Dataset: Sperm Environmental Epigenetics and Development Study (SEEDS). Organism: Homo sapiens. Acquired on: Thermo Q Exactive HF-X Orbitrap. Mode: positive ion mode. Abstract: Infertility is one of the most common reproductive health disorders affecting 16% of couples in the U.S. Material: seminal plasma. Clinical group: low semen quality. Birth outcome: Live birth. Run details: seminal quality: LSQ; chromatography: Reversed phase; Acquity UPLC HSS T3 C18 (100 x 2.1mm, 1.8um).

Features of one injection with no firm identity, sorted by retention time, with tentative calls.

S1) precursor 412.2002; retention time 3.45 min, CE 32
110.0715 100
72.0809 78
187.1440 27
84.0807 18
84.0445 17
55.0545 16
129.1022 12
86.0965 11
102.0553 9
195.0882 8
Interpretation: Fragments with one fitting formula: 129.1022 C6H13N2O+, 110.0715 C5H8N3+, 102.0553 C4H8NO2+, 86.0965 C5H12N+, 84.0807 C5H10N+, 84.0445 C4H6NO+, 72.0809 C4H10N+, 55.0545 C4H7+. Possible markers: 110.0715 (histidine immonium), 84.0807 (lysine or pipecolate immonium), 84.0445 (glutamate or glutamine fragment). No confident formula. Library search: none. The spectrum may be mixed.

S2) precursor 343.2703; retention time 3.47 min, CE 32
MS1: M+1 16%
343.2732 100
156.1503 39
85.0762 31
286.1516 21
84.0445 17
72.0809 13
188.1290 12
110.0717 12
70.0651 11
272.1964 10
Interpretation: Fragments with one fitting formula: 110.0717 C5H8N3+, 85.0762 C4H9N2+, 84.0445 C4H6NO+, 72.0809 C4H10N+, 70.0651 C4H8N+. Possible markers: 110.0717 (histidine immonium), 84.0445 (glutamate or glutamine fragment), 70.0651 (proline immonium). No confident formula. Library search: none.

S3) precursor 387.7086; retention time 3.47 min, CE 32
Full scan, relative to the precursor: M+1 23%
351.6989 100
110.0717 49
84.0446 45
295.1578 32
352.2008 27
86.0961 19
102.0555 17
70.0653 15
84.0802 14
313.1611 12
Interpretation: Fragments with one fitting formula: 110.0717 C5H8N3+, 102.0555 C4H8NO2+, 86.0961 C5H12N+, 84.0446 C4H6NO+, 70.0653 C4H8N+. Possible markers: 110.0717 (histidine immonium), 86.0961 (leucine or isoleucine immonium), 84.0446 (glutamate or glutamine fragment). No confident formula. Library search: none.

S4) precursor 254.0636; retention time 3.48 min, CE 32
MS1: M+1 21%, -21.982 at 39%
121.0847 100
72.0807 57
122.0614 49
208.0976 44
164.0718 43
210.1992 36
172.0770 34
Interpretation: Ion formula C9H13NNaO6+; adduct and structure open. Another ion of the same compound would help confirm this.

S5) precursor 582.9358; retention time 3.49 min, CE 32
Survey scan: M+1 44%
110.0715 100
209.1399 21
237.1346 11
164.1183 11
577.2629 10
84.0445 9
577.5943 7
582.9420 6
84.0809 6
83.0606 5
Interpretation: Fragments with one fitting formula: 164.1183 C9H14N3+, 110.0715 C5H8N3+, 84.0809 C5H10N+, 84.0445 C4H6NO+. Possible markers: 110.0715 (histidine immonium). No confident formula. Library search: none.

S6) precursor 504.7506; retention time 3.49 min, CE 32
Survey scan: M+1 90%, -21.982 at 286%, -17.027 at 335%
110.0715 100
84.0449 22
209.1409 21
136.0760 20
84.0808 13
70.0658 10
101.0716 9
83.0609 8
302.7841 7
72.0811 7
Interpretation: Fragments with one fitting formula: 136.0760 C8H10NO+, 110.0715 C5H8N3+, 101.0716 C4H9N2O+, 84.0808 C5H10N+, 84.0449 C4H6NO+, 83.0609 C4H7N2+, 72.0811 C4H10N+. Possible markers: 136.0760 (tyrosine immonium), 110.0715 (histidine immonium), 84.0449 (glutamate or glutamine fragment). No confident formula. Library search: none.

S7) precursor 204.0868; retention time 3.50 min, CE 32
158.1179 100
126.0553 49 C6H8NO2+ (loss of C2H6O3)
138.0553 28 C7H8NO2+ (loss of CH6O3)
84.0446 19 C4H6NO+
144.0658 15 C6H10NO3+ (loss of C2H4O2)
112.1123 15
85.0283 11 C4H5O2+
130.1425 8
113.1151 7
186.0810 6
Interpretation: Ion formula C8H14NO5+; adduct and structure open. A better scan would help confirm this. The spectrum may be mixed.

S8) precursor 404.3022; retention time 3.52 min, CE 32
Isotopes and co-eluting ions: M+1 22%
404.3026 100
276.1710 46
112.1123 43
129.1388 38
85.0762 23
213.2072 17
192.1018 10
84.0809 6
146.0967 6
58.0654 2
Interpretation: Tentative formulas, best first: C22H38N5O2+ 0.86. Top candidate: [M+H]+ of C22H37N5O2. Under C22H38N5O2+: assigned ions: 276.1710 C15H22N3O2+, 213.2072 C11H25N4+, 192.1018 C11H14NO2+, 146.0967 C10H12N+, 129.1388 C7H17N2+, 112.1123 C7H14N+, 85.0762 C4H9N2+, 84.0809 C5H10N+, 58.0654 C3H8N+. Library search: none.

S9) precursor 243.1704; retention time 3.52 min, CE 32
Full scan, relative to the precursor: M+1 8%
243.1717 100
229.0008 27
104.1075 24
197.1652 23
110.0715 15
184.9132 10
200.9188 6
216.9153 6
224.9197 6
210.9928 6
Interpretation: Tentative composition C12H23N2O3+. Another ion of the same compound would help confirm this.

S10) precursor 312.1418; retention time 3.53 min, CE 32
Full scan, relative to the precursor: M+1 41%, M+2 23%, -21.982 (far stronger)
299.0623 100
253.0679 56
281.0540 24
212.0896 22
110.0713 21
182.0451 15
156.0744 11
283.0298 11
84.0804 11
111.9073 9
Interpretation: Precursor loses C3H9N to 253.0679. Fragments with one fitting formula: 110.0713 C5H8N3+, 84.0804 C5H10N+. Possible markers: 110.0713 (histidine immonium). No confident formula. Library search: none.

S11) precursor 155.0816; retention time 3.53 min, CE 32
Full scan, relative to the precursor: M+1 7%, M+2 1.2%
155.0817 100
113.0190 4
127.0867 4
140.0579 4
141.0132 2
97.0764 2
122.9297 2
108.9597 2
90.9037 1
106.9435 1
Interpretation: Ion C7H11N2O2+, likely [M+H]+ of C7H10N2O2; structure open.

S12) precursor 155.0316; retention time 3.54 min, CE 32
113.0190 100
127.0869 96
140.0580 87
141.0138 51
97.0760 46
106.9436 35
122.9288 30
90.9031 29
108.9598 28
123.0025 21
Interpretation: No confident formula. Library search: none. The spectrum may be mixed.

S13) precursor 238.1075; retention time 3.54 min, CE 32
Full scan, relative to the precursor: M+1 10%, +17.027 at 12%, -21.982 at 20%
192.1021 100 C11H14NO2+ (loss of CH2O2)
224.0643 34
120.0812 12 C8H10N+
174.0921 11 C11H12NO+ (loss of CH2O2 + H2O)
144.0815 10 C10H10N+ (loss of C2H6O4)
156.0810 10 C11H10N+ (loss of CH6O4)
162.0892 6
73.0461 6
107.0491 6 C7H7O+
220.0944 6
Interpretation: Ion C12H16NO4+, likely [M+H]+ of C12H15NO4; structure open.
Possible structures for C12H15NO4 [M+H]+ (probability): O=CC(CO)NC(Cc1ccccc1)C(=O)O (in silico) 0.12 | something else 0.88

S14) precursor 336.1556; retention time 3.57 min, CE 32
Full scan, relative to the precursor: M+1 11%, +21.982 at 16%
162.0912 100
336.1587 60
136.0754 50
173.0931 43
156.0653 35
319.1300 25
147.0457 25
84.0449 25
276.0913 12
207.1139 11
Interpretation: Precursor loses NH3 to 319.1300, C5H7NO3 to 207.1139. Fragments with one fitting formula: 156.0653 C7H10NO3+, 136.0754 C8H10NO+, 84.0449 C4H6NO+. Possible markers: 136.0754 (tyrosine immonium), 84.0449 (glutamate or glutamine fragment). No confident formula. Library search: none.

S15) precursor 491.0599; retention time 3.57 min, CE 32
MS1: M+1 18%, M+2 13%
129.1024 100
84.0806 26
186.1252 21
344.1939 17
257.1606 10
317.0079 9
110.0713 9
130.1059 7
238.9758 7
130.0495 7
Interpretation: Fragments with one fitting formula: 130.0495 C5H8NO3+, 129.1024 C6H13N2O+, 110.0713 C5H8N3+, 84.0806 C5H10N+. Possible markers: 84.0806 (lysine or pipecolate immonium). No confident formula. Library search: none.

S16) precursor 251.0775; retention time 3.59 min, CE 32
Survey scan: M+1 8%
137.0460 100 C5H5N4O+
251.0775 23 C10H11N4O4+ precursor
206.9809 8
188.9693 5
236.9934 5
218.9803 4
69.0338 3
207.0875 2
137.0214 2
72.0808 2
Interpretation: Ion C10H11N4O4+, likely [M+H]+ of C10H10N4O4; structure open.
Possible structures (probability): O=C(O)C1CCC(n2cnc3c(=O)[nH]cnc32)O1 as [M+H]+ (in silico) 0.06 | Inosine, O=c1nc[nH]c2c1ncn2C1OC(CO)C(O)C1O as [M+H-H2O]+ 0.05 | something else 0.89

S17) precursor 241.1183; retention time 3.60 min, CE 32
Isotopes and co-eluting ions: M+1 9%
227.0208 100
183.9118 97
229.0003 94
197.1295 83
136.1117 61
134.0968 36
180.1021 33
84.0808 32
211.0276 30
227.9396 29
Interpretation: Precursor loses CO2 to 197.1295. Fragments with one fitting formula: 136.1117 C9H14N+, 134.0968 C9H12N+, 84.0808 C5H10N+. Possible markers: 84.0808 (lysine or pipecolate immonium). No confident formula. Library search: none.

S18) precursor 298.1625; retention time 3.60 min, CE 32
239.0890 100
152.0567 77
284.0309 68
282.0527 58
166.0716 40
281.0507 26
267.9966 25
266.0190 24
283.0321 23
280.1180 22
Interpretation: Ion formula C13H25NNaO5+; adduct and structure open. Another ion of the same compound would help confirm this. The spectrum may be mixed.

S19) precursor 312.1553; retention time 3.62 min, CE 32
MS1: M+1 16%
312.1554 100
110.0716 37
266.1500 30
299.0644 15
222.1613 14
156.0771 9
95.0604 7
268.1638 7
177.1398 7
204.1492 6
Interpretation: Precursor loses CH2O2 to 266.1500. Fragments with one fitting formula: 156.0771 C6H10N3O2+, 110.0716 C5H8N3+, 95.0604 C5H7N2+. Possible markers: 110.0716 (histidine immonium). No confident formula. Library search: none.

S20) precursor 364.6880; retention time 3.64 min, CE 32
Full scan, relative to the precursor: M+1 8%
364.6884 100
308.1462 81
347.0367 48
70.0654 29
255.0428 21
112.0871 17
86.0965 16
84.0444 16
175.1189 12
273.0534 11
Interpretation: Fragments with one fitting formula: 112.0871 C5H10N3+, 86.0965 C5H12N+, 84.0444 C4H6NO+, 70.0654 C4H8N+. Possible markers: 86.0965 (leucine or isoleucine immonium), 84.0444 (glutamate or glutamine fragment), 70.0654 (proline immonium). No confident formula. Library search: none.

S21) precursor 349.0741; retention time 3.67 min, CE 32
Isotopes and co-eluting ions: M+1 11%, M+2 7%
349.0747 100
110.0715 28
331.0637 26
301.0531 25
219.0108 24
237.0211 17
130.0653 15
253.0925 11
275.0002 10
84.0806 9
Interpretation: Precursor loses H2O to 331.0637. Fragments with one fitting formula: 130.0653 C9H8N+, 110.0715 C5H8N3+, 84.0806 C5H10N+. Possible markers: 130.0653 (indole methylene), 110.0715 (histidine immonium), 84.0806 (lysine or pipecolate immonium). Tentative formulas, best first: C9H13N6O9+ 0.44. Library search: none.

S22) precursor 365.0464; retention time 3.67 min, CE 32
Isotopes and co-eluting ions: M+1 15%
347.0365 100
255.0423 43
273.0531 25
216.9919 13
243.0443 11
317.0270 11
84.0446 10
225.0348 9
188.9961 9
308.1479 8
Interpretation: Precursor loses H2O to 347.0365. Fragments with one fitting formula: 84.0446 C4H6NO+. No confident formula. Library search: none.

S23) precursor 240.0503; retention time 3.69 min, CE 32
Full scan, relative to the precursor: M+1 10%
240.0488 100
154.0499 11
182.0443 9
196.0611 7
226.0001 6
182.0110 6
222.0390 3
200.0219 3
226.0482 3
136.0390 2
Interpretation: Precursor loses H2O to 222.0390, CO2 to 196.0611, C3H2O3 to 154.0499. Fragments with one fitting formula: 154.0499 C7H8NO3+, 136.0390 C7H6NO2+. No confident formula. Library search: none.

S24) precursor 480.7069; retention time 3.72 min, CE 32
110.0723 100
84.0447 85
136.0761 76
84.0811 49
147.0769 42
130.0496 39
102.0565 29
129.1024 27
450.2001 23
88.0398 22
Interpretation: Fragments with one fitting formula: 147.0769 C5H11N2O3+, 136.0761 C8H10NO+, 130.0496 C5H8NO3+, 129.1024 C6H13N2O+, 88.0398 C3H6NO2+, 84.0811 C5H10N+, 84.0447 C4H6NO+. Possible markers: 136.0761 (tyrosine immonium), 84.0811 (lysine or pipecolate immonium), 84.0447 (glutamate or glutamine fragment). No confident formula. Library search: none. The spectrum may be mixed.

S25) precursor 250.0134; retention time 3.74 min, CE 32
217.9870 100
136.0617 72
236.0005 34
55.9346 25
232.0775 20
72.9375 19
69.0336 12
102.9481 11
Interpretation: Precursor loses CH4O to 217.9870. Fragments with one fitting formula: 69.0336 C4H5O+. No confident formula. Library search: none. The spectrum may be mixed.

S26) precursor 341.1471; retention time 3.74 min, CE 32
208.1162 100
207.1130 40 C11H15N2O2+
121.0844 26
120.0810 23 C8H10N+
236.1113 22
163.0947 11
323.1444 7
87.0553 7 C3H7N2O+
162.0912 6 C10H12NO+
235.1075 6 C12H15N2O3+
Interpretation: Ion C14H21N4O6+, likely [M+H]+ of C14H20N4O6; structure open. A better scan would help confirm this. The spectrum may be mixed.
Possible structures for C14H20N4O6 [M+H]+ (probability): NC(=O)CC(NC(=O)C1CCC(=O)N1)C(=O)N1CCCC1C(=O)O (in silico) 0.13 | something else 0.87

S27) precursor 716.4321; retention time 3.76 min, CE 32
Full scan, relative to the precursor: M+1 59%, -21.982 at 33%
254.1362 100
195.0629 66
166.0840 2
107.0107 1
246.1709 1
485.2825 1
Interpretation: Tentative formulas, best first: C38H63NNaO10+ 0.16. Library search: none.

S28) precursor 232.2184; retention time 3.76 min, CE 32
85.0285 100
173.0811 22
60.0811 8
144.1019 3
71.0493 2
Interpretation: No confident formula. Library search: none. The spectrum may be mixed.

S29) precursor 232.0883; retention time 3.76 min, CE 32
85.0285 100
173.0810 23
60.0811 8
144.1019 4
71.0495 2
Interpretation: Tentative formulas, best first: C5H19N3O3PS+ 0.09. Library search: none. The spectrum may be mixed.

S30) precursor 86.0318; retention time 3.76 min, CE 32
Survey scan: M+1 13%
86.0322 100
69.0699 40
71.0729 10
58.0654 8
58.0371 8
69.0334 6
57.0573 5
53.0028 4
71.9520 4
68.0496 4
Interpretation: Precursor loses CO to 58.0371. No confident formula. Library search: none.

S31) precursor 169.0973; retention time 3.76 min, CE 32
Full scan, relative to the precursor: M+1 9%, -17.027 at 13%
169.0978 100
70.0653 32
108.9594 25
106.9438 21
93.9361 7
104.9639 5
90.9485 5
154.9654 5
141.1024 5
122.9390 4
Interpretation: Tentatively Cyclo(-Ala-Pro), CC1N=C(O)C2CCCN2C1=O (C8H12N2O2, [M+H]+).

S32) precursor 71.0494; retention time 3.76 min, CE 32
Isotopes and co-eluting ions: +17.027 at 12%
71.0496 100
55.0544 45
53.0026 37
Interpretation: Tentative composition C4H7O+. May be an in-source fragment.

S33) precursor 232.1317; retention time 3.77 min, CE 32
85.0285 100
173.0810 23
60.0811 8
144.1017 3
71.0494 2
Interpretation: Fragments with one fitting formula: 173.0810 C8H13O4+, 85.0285 C4H5O2+, 60.0811 C3H10N+. Possible markers: 85.0285 (the acylcarnitine marker). No confident formula. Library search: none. The spectrum may be mixed.

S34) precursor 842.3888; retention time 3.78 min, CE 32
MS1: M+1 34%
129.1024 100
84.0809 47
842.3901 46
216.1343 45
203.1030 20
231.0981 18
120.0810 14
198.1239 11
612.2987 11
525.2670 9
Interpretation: Fragments with one fitting formula: 129.1024 C6H13N2O+, 120.0810 C8H10N+, 84.0809 C5H10N+. Possible markers: 84.0809 (lysine or pipecolate immonium). No confident formula. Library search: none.
